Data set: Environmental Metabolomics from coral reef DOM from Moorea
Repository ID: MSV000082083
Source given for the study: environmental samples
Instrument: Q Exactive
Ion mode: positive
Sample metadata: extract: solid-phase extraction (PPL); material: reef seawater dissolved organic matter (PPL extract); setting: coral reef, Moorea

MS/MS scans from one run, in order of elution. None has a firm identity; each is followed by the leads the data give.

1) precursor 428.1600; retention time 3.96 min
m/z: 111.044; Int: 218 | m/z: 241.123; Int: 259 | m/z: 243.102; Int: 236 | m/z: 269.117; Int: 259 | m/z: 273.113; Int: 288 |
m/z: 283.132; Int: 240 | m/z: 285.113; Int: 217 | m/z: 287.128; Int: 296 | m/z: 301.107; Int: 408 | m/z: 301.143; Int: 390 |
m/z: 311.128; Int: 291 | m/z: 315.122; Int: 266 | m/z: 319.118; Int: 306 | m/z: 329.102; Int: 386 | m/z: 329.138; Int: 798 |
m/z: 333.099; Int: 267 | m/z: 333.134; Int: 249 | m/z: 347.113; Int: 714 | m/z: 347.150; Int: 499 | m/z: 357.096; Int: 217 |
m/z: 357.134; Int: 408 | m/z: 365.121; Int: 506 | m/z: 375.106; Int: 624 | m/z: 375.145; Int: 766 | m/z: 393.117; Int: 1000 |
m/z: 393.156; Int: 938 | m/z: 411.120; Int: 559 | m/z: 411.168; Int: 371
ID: Likely metal adduct ion.

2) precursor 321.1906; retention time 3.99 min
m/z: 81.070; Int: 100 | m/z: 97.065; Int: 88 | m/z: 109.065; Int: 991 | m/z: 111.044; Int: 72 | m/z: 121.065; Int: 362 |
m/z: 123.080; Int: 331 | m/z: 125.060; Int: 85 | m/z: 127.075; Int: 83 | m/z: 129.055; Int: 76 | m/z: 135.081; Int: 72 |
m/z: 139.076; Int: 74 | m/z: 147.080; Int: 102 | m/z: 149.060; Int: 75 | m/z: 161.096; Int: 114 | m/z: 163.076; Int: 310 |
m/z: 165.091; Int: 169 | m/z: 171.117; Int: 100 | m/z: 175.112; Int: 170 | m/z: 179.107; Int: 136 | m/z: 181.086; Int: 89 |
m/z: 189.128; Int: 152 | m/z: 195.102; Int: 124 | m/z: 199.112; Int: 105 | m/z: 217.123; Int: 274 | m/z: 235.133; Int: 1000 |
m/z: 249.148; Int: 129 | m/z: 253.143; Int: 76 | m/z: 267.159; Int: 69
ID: Ion C15H29O7+, likely [M+H]+ of C15H28O7; structure open.
Annotated peaks: 81.070: C6H9+ | 97.065: C6H9O+ | 109.065: C7H9O+ | 111.044: C6H7O2+ | 121.065: C8H9O+ | 123.080: C8H11O+ | 125.060: C7H9O2+ | 127.075: C7H11O2+ | 129.055: C6H9O3+ | 135.081: C9H11O+ | 139.076: C8H11O2+ | 147.080: C10H11O+ | 149.060: C9H9O2+ | 161.096: C11H13O+ | 163.076: C10H11O2+ | 165.091: C10H13O2+ | 171.117: C13H15+ | 175.112: C12H15O+ | 189.128: C13H17O+ | 217.123: C14H17O2+ | 235.133: C14H19O3+ loss of CH10O4 | 249.148: C15H21O3+ loss of H8O4 | 253.143: C14H21O4+ loss of CH8O3 | 267.159: C15H23O4+ loss of 3 H2O

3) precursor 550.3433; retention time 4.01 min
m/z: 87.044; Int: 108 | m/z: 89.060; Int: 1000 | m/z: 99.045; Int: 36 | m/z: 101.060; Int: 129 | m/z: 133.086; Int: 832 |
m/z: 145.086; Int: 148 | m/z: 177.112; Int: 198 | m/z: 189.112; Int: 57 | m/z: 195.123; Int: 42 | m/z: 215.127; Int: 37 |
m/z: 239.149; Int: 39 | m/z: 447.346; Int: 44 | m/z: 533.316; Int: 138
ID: [M+NH4]+ of C23H48O13; a weak lead is OCCOCCOCCOCC(COCCOCCO)(COCCOCCO)COCCOCCO or something close to it.
Annotated peaks: 87.044: C4H7O2+ | 89.060: C4H9O2+ | 101.060: C5H9O2+ | 133.086: C6H13O3+ | 145.086: C7H13O3+ | 177.112: C8H17O4+ | 189.112: C9H17O4+ | 195.123: C8H19O5+ | 533.316: C23H49O13+ loss of NH3

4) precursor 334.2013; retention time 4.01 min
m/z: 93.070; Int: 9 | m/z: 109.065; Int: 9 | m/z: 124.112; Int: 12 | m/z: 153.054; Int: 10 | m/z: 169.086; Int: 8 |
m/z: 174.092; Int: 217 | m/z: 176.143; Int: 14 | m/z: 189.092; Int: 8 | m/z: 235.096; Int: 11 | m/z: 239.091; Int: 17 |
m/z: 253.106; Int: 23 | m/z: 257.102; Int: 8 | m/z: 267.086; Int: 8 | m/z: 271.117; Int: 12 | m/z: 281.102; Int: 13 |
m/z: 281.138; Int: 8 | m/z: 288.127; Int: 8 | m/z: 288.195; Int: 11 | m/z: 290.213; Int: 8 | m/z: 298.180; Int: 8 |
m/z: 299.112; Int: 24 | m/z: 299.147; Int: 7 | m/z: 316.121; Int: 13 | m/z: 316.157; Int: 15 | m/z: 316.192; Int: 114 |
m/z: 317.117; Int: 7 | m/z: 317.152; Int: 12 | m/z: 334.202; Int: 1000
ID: Ion C19H28NO4+, likely [M+H]+ of C19H27NO4; structure open.
Annotated peaks: 93.070: C7H9+ | 124.112: C8H14N+ | 153.054: C8H9O3+ | 174.092: C11H12NO+ | 176.143: C12H18N+ | 235.096: C13H15O4+ loss of C6H13N | 316.192: C19H26NO3+ loss of H2O | 334.202: C19H28NO4+ precursor

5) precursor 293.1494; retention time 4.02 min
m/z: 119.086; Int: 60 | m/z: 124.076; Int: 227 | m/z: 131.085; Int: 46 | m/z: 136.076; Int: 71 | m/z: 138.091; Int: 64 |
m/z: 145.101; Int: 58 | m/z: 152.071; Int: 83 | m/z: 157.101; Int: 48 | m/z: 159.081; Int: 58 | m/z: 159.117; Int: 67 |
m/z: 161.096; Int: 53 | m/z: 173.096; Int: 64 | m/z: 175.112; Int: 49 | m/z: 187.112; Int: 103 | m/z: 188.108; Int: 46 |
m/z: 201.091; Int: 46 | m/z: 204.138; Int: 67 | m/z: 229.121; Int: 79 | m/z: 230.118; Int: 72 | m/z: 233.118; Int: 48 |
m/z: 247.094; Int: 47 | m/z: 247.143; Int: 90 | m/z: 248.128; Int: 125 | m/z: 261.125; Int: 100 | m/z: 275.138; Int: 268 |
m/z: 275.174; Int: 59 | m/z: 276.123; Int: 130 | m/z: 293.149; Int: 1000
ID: Ion C15H21N2O4+, likely [M+H]+ of C15H20N2O4; structure open.
Annotated peaks: 119.086: C9H11+ | 124.076: C7H10NO+ | 131.085: C10H11+ | 136.076: C8H10NO+ | 138.091: C8H12NO+ | 145.101: C11H13+ | 152.071: C8H10NO2+ | 157.101: C12H13+ | 159.081: C11H11O+ | 159.117: C12H15+ | 161.096: C11H13O+ | 173.096: C12H13O+ | 175.112: C12H15O+ | 187.112: C13H15O+ | 188.108: C12H14NO+ | 201.091: C13H13O2+ loss of C2H8N2O2 | 204.138: C13H18NO+ loss of C2H3NO3 | 230.118: C14H16NO2+ loss of CH5NO2 | 233.118: C14H17O3+ loss of CH4N2O | 247.143: C14H19N2O2+ loss of CH2O2 | 248.128: C14H18NO3+ loss of CH3NO | 261.125: C14H17N2O3+ loss of CH4O | 276.123: C15H18NO4+ loss of NH3 | 293.149: C15H21N2O4+ precursor

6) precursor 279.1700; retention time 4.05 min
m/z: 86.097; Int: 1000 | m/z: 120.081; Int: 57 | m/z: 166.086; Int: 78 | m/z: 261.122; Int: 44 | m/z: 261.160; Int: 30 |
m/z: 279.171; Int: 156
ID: [M+H]+ of C15H22N2O3; a weak lead is H-Leu-Phe-OH, CC(C)CC(N)C(=O)NC(Cc1ccccc1)C(=O)O or something close to it.
Structure candidates for C15H22N2O3 [M+H]+, most likely first: H-Leu-Phe-OH, CC(C)CC(N)C(=O)NC(Cc1ccccc1)C(=O)O: 23% | H-Ile-Phe, CCC(C)C(N)C(=O)NC(Cc1ccccc1)C(=O)O: 7% | none of these: 70%
Annotated peaks: 86.097: C5H12N+ | 120.081: C8H10N+ | 166.086: C9H12NO2+ | 279.171: C15H23N2O3+ precursor

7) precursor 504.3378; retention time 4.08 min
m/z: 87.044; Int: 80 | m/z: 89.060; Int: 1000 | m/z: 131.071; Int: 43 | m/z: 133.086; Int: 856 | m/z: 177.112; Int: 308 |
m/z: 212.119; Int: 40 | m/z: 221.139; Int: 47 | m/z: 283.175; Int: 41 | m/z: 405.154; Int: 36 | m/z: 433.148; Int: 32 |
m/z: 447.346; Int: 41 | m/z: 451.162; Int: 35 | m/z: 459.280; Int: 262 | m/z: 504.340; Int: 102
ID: [M+NH4]+ of C22H46O11; best candidate, uncertain: CCOCCOCCOCCOCCOCCOCCOCCOCCOCCOCCO.
Structure candidates for C22H46O11 [M+NH4]+, most likely first: CCOCCOCCOCCOCCOCCOCCOCCOCCOCCOCCO: 63% | OCCOCCOCCOCCOCCCCOCCOCCOCCOCCOCCO: 3% | none of these: 34%
Annotated peaks: 87.044: C4H7O2+ | 89.060: C4H9O2+ | 131.071: C6H11O3+ | 133.086: C6H13O3+ | 177.112: C8H17O4+ | 221.139: C10H21O5+ | 283.175: C12H27O7+ | 459.280: C20H43O11+ loss of C2H7N | 504.340: C22H50NO11+ precursor

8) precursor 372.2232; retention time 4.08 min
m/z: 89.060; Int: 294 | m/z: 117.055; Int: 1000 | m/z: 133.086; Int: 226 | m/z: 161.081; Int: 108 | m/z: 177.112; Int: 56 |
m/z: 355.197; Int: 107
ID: Likely COC(=O)COCCOCCOCCOCCOCCOCCO (C15H30O9, [M+NH4]+).
Structure candidates for C15H30O9 [M+NH4]+, most likely first: COC(=O)COCCOCCOCCOCCOCCOCCO: 73% | O=C(O)CCOCCOCCOCCOCCOCCOCCO: 5% | none of these: 22%
Annotated peaks: 89.060: C4H9O2+ (*CCOCCO) | 117.055: C5H9O3+ | 133.086: C6H13O3+ (*CCOCCOCCO) | 161.081: C7H13O4+ | 177.112: C8H17O4+ (*CCOCCOCCOCCO) | 355.197: C15H31O9+ loss of NH3

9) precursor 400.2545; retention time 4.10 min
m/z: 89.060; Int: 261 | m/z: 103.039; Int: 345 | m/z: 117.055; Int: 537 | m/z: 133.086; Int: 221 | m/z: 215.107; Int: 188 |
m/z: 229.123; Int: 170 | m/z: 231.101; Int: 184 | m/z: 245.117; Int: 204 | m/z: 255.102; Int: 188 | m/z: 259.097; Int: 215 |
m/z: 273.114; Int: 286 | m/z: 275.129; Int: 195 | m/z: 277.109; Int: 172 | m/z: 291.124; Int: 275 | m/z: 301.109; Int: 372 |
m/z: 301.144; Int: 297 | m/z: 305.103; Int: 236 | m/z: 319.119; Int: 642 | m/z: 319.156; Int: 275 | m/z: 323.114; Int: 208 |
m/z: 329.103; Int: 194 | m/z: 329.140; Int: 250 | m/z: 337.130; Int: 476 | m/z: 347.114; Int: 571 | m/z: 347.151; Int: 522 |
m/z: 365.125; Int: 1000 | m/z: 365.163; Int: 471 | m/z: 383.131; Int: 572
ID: Ion C17H38NO9+, likely [M+NH4]+ of C17H34O9; structure open. Some main peaks are unassigned, so the spectrum may be mixed.

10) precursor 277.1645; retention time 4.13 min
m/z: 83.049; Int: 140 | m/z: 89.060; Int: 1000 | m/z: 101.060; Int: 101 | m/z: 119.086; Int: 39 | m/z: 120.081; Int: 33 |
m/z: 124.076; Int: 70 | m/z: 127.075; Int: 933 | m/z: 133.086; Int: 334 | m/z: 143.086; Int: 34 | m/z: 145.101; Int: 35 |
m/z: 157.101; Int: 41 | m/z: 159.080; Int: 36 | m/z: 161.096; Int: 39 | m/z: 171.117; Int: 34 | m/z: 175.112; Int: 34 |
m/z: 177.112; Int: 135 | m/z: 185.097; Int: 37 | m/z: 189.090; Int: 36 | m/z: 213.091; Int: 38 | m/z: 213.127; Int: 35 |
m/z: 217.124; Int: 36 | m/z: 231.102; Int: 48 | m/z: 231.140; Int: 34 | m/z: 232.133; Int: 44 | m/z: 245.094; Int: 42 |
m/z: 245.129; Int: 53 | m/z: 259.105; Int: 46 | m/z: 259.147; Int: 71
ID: Tentative formulas, best first: C13H25O6+ (score 0.52, explains 64%). If right, neutral C13H24O6, [M+H]+. Assuming C13H25O6+: fragments: 177.112 C8H17O4+, 157.101 C12H13+, 133.086 C6H13O3+, 127.075 C7H11O2+, 101.060 C5H9O2+, 89.060 C4H9O2+, 83.049 C5H7O+. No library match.

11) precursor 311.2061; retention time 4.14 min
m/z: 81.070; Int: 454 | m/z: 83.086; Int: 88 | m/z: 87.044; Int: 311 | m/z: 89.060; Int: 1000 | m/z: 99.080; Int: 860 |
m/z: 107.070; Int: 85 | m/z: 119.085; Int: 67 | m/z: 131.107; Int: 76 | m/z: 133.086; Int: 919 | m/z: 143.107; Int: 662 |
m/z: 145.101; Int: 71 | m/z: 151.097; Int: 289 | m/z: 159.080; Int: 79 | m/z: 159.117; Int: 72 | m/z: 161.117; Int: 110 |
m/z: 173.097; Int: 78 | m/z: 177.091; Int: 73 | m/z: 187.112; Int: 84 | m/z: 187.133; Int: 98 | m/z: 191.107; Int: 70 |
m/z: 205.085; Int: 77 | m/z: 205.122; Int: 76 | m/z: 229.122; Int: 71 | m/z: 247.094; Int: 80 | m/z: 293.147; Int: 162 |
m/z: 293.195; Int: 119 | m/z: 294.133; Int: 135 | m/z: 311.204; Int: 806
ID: Neutral losses: H2O to 293.195. Tentative formulas, best first: C14H31O7+ (score 0.59, explains 73%). If right, neutral C14H30O7, [M+H]+. Assuming C14H31O7+: main product ions: 161.117 C8H17O3+, 159.117 C12H15+, 159.080 C11H11O+, 151.097 C6H15O4+, 145.101 C11H13+, 143.107 C8H15O2+, 133.086 C6H13O3+, 131.107 C7H15O2+, 119.085 C9H11+, 107.070 C4H11O3+, 99.080 C6H11O+, 89.060 C4H9O2+, 87.044 C4H7O2+, 83.086 C6H11+, 81.070 C6H9+. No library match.

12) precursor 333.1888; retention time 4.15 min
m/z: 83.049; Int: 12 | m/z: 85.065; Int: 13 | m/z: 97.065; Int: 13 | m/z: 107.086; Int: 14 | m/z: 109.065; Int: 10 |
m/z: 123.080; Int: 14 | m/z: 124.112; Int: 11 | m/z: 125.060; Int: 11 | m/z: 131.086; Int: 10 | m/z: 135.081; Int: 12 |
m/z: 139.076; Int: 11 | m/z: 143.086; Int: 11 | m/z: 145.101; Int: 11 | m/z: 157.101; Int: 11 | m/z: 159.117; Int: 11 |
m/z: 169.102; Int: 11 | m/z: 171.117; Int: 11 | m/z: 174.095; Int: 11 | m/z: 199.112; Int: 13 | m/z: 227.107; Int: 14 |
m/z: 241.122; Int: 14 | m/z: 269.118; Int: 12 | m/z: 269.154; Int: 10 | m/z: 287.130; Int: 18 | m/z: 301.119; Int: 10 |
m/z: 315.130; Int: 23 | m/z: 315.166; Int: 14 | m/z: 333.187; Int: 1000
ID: Ion C14H30NaO7+, likely [M+Na]+ of C14H30O7; structure open. Another ion of the same compound would help confirm this.
Annotated peaks: 83.049: C5H7O+ | 85.065: C5H9O+ | 97.065: C6H9O+ | 107.086: C8H11+ | 109.065: C7H9O+ | 123.080: C8H11O+ | 125.060: C7H9O2+ | 131.086: C10H11+ | 135.081: C9H11O+ | 139.076: C8H11O2+ | 143.086: C11H11+ | 145.101: C11H13+ | 157.101: C12H13+ | 159.117: C12H15+ | 171.117: C13H15+ | 333.187: C14H30NaO7+ precursor

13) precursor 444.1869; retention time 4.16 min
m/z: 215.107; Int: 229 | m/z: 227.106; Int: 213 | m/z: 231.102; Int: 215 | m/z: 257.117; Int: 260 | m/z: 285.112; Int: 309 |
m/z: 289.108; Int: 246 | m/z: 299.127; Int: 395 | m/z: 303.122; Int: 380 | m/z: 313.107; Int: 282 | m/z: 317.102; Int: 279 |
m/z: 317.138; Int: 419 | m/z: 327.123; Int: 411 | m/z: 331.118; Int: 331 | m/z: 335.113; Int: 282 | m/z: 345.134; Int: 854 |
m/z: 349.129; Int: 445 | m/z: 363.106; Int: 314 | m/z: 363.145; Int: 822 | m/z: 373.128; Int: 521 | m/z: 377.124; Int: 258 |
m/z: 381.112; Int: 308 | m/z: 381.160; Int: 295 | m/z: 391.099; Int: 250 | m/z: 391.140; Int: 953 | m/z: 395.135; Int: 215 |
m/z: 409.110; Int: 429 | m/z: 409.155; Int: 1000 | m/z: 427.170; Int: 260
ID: Ion C20H30NO10+, likely [M+NH4]+ of C20H26O10; structure open.
Annotated peaks: 215.107: C14H15O2+ | 227.106: C15H15O2+ | 231.102: C14H15O3+ | 285.112: C17H17O4+ | 299.127: C18H19O4+ | 303.122: C17H19O5+ | 313.107: C18H17O5+ | 317.102: C17H17O6+ | 317.138: C18H21O5+ | 327.123: C19H19O5+ | 331.118: C18H19O6+ | 335.113: C17H19O7+ | 345.134: C19H21O6+ loss of CH9NO4 | 349.129: C18H21O7+ loss of C2H9NO3 | 363.145: C19H23O7+ loss of CH7NO3 | 373.128: C20H21O7+ loss of H9NO3 | 377.124: C19H21O8+ loss of CH9NO2 | 391.140: C20H23O8+ loss of 2 H2O + NH3 | 395.135: C19H23O9+ loss of CH7NO

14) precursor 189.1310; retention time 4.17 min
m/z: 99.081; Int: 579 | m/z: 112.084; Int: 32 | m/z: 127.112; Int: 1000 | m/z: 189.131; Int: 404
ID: Ion C10H21OS+, likely [M]+ of C10H21OS; structure open.
Structure candidates for C10H21OS [M]+, most likely first: CCCCCC(=O)CC[S+](C)C (in silico): 15% | none of these: 85%
Annotated peaks: 99.081: C6H11O+ loss of C4H10S | 127.112: C8H15O+ loss of C2H6S | 189.131: C10H21OS+ precursor

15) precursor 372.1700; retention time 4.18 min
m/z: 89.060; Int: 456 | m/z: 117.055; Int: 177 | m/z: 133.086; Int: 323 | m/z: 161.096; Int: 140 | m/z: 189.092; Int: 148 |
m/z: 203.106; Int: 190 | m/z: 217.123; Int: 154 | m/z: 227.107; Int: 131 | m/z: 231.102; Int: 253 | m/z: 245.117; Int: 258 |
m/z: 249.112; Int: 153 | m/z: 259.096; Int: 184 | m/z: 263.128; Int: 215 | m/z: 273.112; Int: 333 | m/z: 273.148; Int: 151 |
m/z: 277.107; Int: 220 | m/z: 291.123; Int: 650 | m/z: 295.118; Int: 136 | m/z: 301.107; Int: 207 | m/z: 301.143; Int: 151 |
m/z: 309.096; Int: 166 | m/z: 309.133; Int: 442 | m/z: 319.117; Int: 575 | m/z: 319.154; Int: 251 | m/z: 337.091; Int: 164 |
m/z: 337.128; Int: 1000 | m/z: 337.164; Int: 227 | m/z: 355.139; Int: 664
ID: Reads as calcium adduct ion (CaC16H30NO6+).

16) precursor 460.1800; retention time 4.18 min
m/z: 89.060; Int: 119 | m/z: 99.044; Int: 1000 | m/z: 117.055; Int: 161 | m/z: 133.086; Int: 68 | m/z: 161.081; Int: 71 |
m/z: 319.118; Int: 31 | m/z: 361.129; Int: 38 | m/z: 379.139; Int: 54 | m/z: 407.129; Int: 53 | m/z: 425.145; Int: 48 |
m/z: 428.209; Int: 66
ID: Ion C20H30NO11+, likely [M+NH4]+ of C20H26O11; structure open.
Annotated peaks: 89.060: C4H9O2+ | 99.044: C5H7O2+ | 117.055: C5H9O3+ | 133.086: C6H13O3+ | 161.081: C7H13O4+ | 379.139: C19H23O8+ loss of CH7NO3 | 425.145: C20H25O10+ loss of H2O + NH3

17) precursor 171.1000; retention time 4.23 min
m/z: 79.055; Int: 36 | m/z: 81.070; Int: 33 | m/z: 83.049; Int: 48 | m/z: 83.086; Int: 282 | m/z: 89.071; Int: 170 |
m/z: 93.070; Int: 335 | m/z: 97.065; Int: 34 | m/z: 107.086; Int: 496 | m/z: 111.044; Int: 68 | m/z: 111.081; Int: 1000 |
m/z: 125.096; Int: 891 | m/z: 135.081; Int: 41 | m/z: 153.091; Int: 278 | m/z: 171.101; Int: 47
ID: Small ions: 153.091 C9H13O2+, 125.096 C8H13O+, 111.081 C7H11O+, 111.044 C6H7O2+, 107.086 C8H11+, 93.070 C7H9+, 83.086 C6H11+. No confident formula. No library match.

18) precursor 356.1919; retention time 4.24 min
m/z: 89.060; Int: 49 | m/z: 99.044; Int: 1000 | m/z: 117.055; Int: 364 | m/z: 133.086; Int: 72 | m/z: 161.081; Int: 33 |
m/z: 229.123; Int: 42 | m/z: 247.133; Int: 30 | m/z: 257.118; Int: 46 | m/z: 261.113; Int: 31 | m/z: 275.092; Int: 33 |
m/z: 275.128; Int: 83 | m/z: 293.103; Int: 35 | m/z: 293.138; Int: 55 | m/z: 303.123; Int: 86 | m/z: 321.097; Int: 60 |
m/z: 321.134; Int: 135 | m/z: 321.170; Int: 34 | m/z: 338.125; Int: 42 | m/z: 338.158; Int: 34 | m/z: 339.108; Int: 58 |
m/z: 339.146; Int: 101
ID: Best ion formula, uncertain: C14H30NO9+.
Annotated peaks: 89.060: C4H9O2+ | 99.044: C5H7O2+ | 117.055: C5H9O3+ | 133.086: C6H13O3+

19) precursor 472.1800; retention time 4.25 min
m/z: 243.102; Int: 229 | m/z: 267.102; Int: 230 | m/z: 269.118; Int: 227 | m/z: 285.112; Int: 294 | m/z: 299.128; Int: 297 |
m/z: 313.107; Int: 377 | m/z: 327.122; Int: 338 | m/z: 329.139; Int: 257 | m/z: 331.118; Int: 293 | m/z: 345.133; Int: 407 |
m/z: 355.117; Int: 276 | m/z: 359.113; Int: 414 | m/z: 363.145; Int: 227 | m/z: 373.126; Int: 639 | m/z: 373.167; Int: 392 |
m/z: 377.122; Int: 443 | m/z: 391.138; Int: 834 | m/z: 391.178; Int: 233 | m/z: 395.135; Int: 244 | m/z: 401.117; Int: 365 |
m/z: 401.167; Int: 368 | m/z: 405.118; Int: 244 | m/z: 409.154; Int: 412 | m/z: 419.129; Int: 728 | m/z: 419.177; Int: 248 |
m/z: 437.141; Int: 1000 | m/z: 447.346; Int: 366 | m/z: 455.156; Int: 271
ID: Ion formula C21H30NO11+; adduct and structure open.
